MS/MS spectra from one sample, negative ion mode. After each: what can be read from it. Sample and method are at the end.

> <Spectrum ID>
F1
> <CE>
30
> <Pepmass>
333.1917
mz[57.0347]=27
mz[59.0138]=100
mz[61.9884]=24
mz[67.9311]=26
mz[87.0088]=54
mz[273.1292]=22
Ion formula probably C16H29O7-. A better scan would help confirm this. Estimated probability 0.88. The spectrum may be mixed. Elutes at 27.1 min.
Peaks: 57.0347 C3H5O-; 59.0138 C2H3O2-; 87.0088 C3H3O3-

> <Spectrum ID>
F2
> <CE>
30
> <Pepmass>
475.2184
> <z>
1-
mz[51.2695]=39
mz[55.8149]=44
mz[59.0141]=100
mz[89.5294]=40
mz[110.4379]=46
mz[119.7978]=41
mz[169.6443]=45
Ion formula C22H35O11-; adduct and structure open. Another ion of the same compound would help confirm this. Some main peaks are unassigned, so the spectrum may be mixed. The spectrum may be mixed. Elutes at 27.1 min.

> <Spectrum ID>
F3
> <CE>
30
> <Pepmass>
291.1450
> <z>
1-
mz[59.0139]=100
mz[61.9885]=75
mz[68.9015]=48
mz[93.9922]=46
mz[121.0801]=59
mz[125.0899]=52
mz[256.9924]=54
Ion formula probably C13H23O7-. A better scan would help confirm this. Some main peaks are unassigned, so the spectrum may be mixed. The spectrum may be mixed. Elutes at 27.1 min.

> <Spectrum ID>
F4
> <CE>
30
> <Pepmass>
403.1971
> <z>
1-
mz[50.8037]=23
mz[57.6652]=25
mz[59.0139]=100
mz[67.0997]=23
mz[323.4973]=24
Ion formula C19H31O9-; adduct and structure open. A better scan would help confirm this. Estimated probability 0.91. The spectrum may be mixed. Elutes at 27.1 min.
Peaks: 59.0139 C2H3O2-

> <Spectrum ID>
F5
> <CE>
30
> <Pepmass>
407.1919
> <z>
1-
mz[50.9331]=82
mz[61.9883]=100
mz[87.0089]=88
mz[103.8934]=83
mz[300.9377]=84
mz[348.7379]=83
Ion formula probably C18H31O10-. A better scan would help confirm this. Some main peaks are unassigned, so the spectrum may be mixed. Elutes at 27.1 min.

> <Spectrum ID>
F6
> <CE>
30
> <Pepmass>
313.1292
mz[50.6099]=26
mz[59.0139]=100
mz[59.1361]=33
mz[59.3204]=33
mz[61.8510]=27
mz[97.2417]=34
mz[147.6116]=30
Ion formula probably C15H21O7-. A better scan would help confirm this. Some main peaks are unassigned, so the spectrum may be mixed. The spectrum may be mixed. Elutes at 27.1 min.

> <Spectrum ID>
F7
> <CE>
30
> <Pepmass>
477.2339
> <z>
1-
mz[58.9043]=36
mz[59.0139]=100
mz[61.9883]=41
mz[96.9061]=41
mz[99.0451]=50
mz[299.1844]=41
Ion formula probably C22H37O11-. A better scan would help confirm this. The spectrum may be mixed. Elutes at 27.1 min.

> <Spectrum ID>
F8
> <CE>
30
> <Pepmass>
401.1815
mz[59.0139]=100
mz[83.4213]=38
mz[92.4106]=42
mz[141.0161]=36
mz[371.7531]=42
Ion formula C19H29O9-; adduct and structure open. A better scan would help confirm this. Some main peaks are unassigned, so the spectrum may be mixed. The spectrum may be mixed. Elutes at 27.1 min.

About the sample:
Species: Caenorhabditis elegans
MS platform: Thermo Orbitrap ID-X Tribrid
Method: negative mode lipidomics, C18
Genotype: osm-8(dr170) mutant
Time: day 1 adult
Medium: NGM plates with OP50, 51 mM NaCl
Material: whole worms (day 1 adults)
Run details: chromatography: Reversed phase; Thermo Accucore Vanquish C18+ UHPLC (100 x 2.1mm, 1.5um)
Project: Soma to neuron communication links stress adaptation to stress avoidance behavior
